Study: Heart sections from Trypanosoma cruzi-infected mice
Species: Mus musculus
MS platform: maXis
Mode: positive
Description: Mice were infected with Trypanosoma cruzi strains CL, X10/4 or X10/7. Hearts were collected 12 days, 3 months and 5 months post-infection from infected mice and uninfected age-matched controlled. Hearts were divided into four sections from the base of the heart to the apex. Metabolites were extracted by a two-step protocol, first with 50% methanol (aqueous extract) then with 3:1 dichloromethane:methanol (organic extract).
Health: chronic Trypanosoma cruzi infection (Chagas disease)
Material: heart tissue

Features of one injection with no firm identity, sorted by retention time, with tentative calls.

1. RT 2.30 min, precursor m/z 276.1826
(84.047 33)
(84.082 101) [C5H10N+]
(85.030 999) [C4H5O2+]
(86.034 52)
(144.103 38)
(145.052 21)
(276.183 219) [precursor]
Call: Probably CAR 6:0;O, C13H25NO5, as [M+H]+. Estimated probability 0.73.

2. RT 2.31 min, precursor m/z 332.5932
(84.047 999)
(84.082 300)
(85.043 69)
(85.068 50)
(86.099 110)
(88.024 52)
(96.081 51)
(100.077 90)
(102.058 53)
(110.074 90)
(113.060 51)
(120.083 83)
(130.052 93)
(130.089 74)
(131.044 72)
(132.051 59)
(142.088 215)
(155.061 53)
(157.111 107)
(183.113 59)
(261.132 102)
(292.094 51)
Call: Fragments with one fitting formula: 130.089 C6H12NO2+, 120.083 C8H10N+, 86.099 C5H12N+, 84.082 C5H10N+, 84.047 C4H6NO+.

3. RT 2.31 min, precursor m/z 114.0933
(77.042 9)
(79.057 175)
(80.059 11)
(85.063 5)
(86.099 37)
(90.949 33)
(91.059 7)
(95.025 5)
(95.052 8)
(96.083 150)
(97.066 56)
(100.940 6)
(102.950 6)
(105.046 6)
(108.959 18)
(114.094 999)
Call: Neutral losses: H2O to 96.083, CO to 86.099, H2O + NH3 to 79.057. Fragments with one fitting formula: 96.083 C6H10N+.

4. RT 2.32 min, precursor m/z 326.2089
(84.047 277)
(84.083 999) [C5H10N+]
(85.029 150) [C4H5O2+]
(86.097 656) [C5H12N+]
(88.043 180)
(98.062 183) [C5H8NO+]
(110.073 185) [C5H8N3+]
(112.050 117) [C4H6N3O+]
(112.089 119)
(116.073 414) [C5H10NO2+]
(120.084 500)
(127.091 101)
(129.104 180) [C6H13N2O+]
(134.051 517)
(137.067 112)
(165.058 156)
(166.092 115)
(185.108 101)
(209.137 103)
(213.127 564) [C10H17N2O3+]
(214.133 110)
(247.117 147)
Call: Ion formula probably C16H28N3O4+. Estimated probability 0.54.
Possible structures for C16H27N3O4 [M+H]+ (probability): Ile-Pro-Pro, CCC(C)C(N)C(=O)N1CCCC1C(=O)N1CCCC1C(=O)O (34%) | Leu-Pro-Pro, CC(C)CC(N)C(=O)N1CCCC1C(=O)N1CCCC1C(=O)O (11%) | none of these (55%)

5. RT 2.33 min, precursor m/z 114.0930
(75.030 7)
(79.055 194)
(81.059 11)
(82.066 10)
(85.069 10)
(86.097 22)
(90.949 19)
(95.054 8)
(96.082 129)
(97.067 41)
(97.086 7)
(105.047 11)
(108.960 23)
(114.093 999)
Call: Neutral losses: NH3 to 97.067, H2O to 96.082, H2O + NH3 to 79.055. Fragments with one fitting formula: 96.082 C6H10N+, 86.097 C5H12N+, 82.066 C5H8N+.

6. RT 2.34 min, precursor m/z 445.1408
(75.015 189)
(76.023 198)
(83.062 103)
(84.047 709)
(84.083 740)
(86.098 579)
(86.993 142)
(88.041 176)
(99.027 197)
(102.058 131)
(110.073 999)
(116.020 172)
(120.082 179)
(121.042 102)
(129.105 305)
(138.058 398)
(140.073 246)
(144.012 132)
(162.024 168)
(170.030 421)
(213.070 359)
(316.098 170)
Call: Neutral losses: C5H7NO3 to 316.098. Fragments with one fitting formula: 129.105 C6H13N2O+, 120.082 C8H10N+, 102.058 C4H8NO2+, 88.041 C3H6NO2+, 86.098 C5H12N+, 84.083 C5H10N+, 84.047 C4H6NO+, 83.062 C4H7N2+.

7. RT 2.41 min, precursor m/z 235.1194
(79.056 68) [C6H7+]
(81.031 62)
(83.051 999) [C5H7O+]
(85.013 68)
(87.047 167)
(89.023 92) [C3H5O3+]
(99.048 68)
(101.043 60)
(101.061 449) [C5H9O2+]
(102.065 81)
(105.041 59)
(105.076 84)
(111.045 684) [C6H7O2+]
(113.060 167) [C6H9O2+]
(127.079 128)
(129.058 92)
(155.075 328)
(173.082 719) [C8H13O4+]
(183.097 64)
(184.145 68)
(217.109 330) [C10H17O5+]
(218.116 70)
Call: [M+H]+ of C10H18O6; best candidate, uncertain: bis(2-hydroxyethyl) hexanedioate, O=C(CCCCC(=O)OCCO)OCCO. Likely class: Fatty Acyls. Estimated probability 0.68.
Possible structures for C10H18O6 [M+H]+ (probability): bis(2-hydroxyethyl) hexanedioate, O=C(CCCCC(=O)OCCO)OCCO (68%) | none of these (32%)

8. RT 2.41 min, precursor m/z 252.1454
(83.051 648) [C5H7O+]
(92.058 121)
(101.063 236)
(111.044 688) [C6H7O2+]
(112.048 163)
(113.060 88) [C6H9O2+]
(119.049 88) [C8H7O+]
(120.083 155)
(121.085 86)
(127.077 174) [C7H11O2+]
(129.055 139) [C6H9O3+]
(138.101 112)
(139.129 102)
(155.070 619) [C8H11O3+]
(170.997 102)
(172.085 91)
(173.083 999) [C8H13O4+]
(174.088 137)
(202.022 102)
(217.110 378) [C10H17O5+]
(218.113 123)
(235.117 96)
Call: Ion formula probably C10H22NO6+. Another ion of the same compound would help confirm this. Estimated probability 0.79.

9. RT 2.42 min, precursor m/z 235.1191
(79.056 86) [C6H7+]
(81.058 95)
(83.052 999)
(85.066 118) [C5H9O+]
(93.039 111)
(93.071 89) [C7H9+]
(95.051 115) [C6H7O+]
(101.061 506) [C5H9O2+]
(105.047 121)
(111.042 239)
(113.060 118) [C6H9O2+]
(120.082 95)
(127.077 105) [C7H11O2+]
(129.056 220) [C6H9O3+]
(137.063 162)
(155.072 818) [C8H11O3+]
(161.096 127)
(167.031 102)
(173.083 824) [C8H13O4+]
(174.082 108)
(190.123 108)
(217.107 601) [C10H17O5+]
Call: Ion formula probably C10H19O6+. Likely class: Fatty Acyls. Estimated probability 0.88.

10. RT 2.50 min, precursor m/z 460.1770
(76.024 407)
(79.057 332) [C6H7+]
(84.046 999) [C4H6NO+]
(85.041 755) [C3H5N2O+]
(93.072 862) [C7H9+]
(95.085 195) [C7H11+]
(97.014 222) [CH5O5+]
(104.040 155)
(107.090 204)
(113.067 145)
(124.113 161) [C8H14N+]
(130.052 798) [C5H8NO3+]
(131.049 185)
(142.030 190)
(158.029 158) [C6H8NO2S+]
(162.077 174) [C6H12NO4+]
(177.035 798)
(179.051 198)
(195.112 169)
(231.044 206)
(331.134 206)
(460.177 204) [precursor]
Call: Ion formula probably C19H30N3O8S+. Estimated probability 0.61.
Possible structures for C19H29N3O8S [M+H]+ (probability): CCC=CC=CC(CC(=O)O)SCC(NC(=O)CCC(N)C(=O)O)C(=O)NCC(=O)O (in silico) (10%) | none of these (90%)

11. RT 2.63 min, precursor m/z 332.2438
(84.082 108) [C5H10N+]
(85.029 999) [C4H5O2+]
(93.070 42) [C7H9+]
(135.116 27)
(144.098 48)
(145.049 37)
(167.948 49)
(255.166 136)
(274.141 41)
(314.245 38)
Call: Ion formula probably C17H34NO5+. A better scan would help confirm this. Estimated probability 0.70.

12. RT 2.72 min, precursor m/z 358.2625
(79.053 70)
(81.070 363) [C6H9+]
(84.081 53) [C5H10N+]
(85.030 999) [C4H5O2+]
(93.072 51) [C7H9+]
(95.086 64) [C7H11+]
(96.090 68)
(103.039 78) [C4H7O3+]
(105.074 44)
(137.133 68) [C10H17+]
(138.135 62)
(144.103 106) [C7H14NO2+]
(155.143 104)
(161.135 85) [C12H17+]
(184.094 70)
(200.094 51) [C9H14NO4+]
(251.145 44)
(358.261 191) [precursor]
Call: Likely formula C19H35NO5 ([M+H]+, ion C19H36NO5+). Estimated probability 0.89.

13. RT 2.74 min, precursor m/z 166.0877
(78.048 170)
(80.051 261) [C5H6N+]
(91.059 118)
(93.072 60) [C7H9+]
(94.066 705) [C6H8N+]
(95.049 117) [C6H7O+]
(95.074 405)
(96.044 36) [C5H6NO+]
(105.045 39)
(111.084 71)
(121.909 39)
(122.063 370) [C7H8NO+]
(123.068 320)
(124.073 42)
(124.933 54)
(134.062 45) [C8H8NO+]
(136.040 144) [C7H6NO2+]
(148.080 54)
(151.065 279)
(152.062 114)
(166.088 999) [precursor]
Call: Likely formula C9H11NO2 ([M+H]+, ion C9H12NO2+). A better scan would help confirm this. Estimated probability 0.77.

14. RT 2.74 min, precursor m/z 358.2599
(79.059 68)
(81.070 171) [C6H9+]
(85.030 999) [C4H5O2+]
(86.032 29)
(95.084 168)
(98.099 97) [C6H12N+]
(105.046 71)
(105.071 110) [C8H9+]
(130.065 82)
(138.990 42)
(222.163 66)
(228.121 110)
(256.144 113)
(276.105 37)
(285.198 108)
(298.103 63)
(299.194 63)
(309.177 55)
Call: A weak lead: CAR 12:1;O, C19H35NO5, [M+H]+. A better scan would help confirm this. Estimated probability 0.53.

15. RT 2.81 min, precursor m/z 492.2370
(77.009 234)
(84.046 687) [C4H6NO+]
(85.012 423) [C4H5S+]
(85.053 126)
(86.052 156)
(99.061 167)
(106.006 208) [C4N3O+]
(113.009 620) [CH5O6+]
(116.021 293)
(123.118 126) [C9H15+]
(130.035 999) [C5H8NOS+]
(131.040 126)
(142.027 141)
(142.051 149) [C6H8NO3+]
(144.012 186) [C5H6NO2S+]
(148.044 334) [C5H10NO2S+]
(184.067 145)
(216.034 234) [C8H10NO4S+]
(259.086 189)
(363.201 223)
(417.207 223) [C19H33N2O6S+]
(492.234 256)
Call: Likely formula C21H37N3O8S ([M+H]+, ion C21H38N3O8S+). Likely class: Carboxylic acids and derivatives. A better scan would help confirm this. Estimated probability 0.90.
Possible structures for C21H37N3O8S [M+H]+ (probability): CCCCCCCCOC(=O)CCSCC(NC(=O)CCC(N)C(=O)O)C(=O)NCC(=O)O (in silico) (12%) | CCCCC(CC)COC(=O)CCSCC(NC(=O)CCC(N)C(=O)O)C(=O)NCC(=O)O (in silico) (3%) | none of these (85%)
